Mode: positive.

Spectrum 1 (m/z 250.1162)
strong (>30%): 250.1164 [C10H17N3NaO3+ precursor]
medium (5-30%): 70.0654 [C4H8N+ (loss of C6H9N2NaO3)] 72.0811 [C4H10N+ (loss of C6H7N2NaO3)] 86.0966 [C5H12N+ (loss of C5H5N2NaO3)] 90.1214 91.9123 93.8803 104.0578 110.0714 [C5H8N3+ (loss of C5H9NaO3)] 201.8428 233.8284
Interpretation: Ion formula C10H17N3NaO3+; adduct and structure open. Class: Carboxylic acids and derivatives. Another ion of the same compound would help confirm this. Confidence 0.97. Retention 93 s.

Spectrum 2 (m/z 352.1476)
strong (>30%): 142.0479 [C4H9NNaO3+] 352.1484 [C14H23N3NaO6+ precursor]
medium (5-30%): 58.0332 72.0811 [C4H10N+] 107.1145 160.0605 [C6H10NO4+ (loss of C8H13N2NaO2)] 195.0150 247.7341 290.1479 [C13H21N3NaO3+ (loss of CH2O3)]
weak (<5%): 63.0138 99.0989
Interpretation: Ion C14H23N3NaO6+, likely [M+Na]+ of C14H23N3O6; structure open. A better scan would help confirm this. Confidence 0.91. Retention 108 s.
Ranked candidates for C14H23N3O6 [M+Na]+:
0.10 CC(C)C(NC(=O)C1CCC(=O)N1)C(=O)NC(C(=O)O)C(C)O (in silico)
0.90 not listed

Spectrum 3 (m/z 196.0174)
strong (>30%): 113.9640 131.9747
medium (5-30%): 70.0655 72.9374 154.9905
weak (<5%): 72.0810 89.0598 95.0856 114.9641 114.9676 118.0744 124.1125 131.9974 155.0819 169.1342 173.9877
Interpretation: Likely inorganic or metal-containing ion. Confidence 0.80. Retention 115 s.

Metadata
Sample origin: Staphylococcus aureus
MS platform: Q Exactive
Preparation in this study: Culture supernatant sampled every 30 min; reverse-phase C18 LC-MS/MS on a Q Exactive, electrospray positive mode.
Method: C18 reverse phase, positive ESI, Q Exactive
Medium: cation-adjusted Mueller-Hinton broth
Material: culture supernatant
Strain: USA300
Time: 150 min
Study: U01 Staphylococcus Aureus USA300 Orbitrap Tandem MS
Accession: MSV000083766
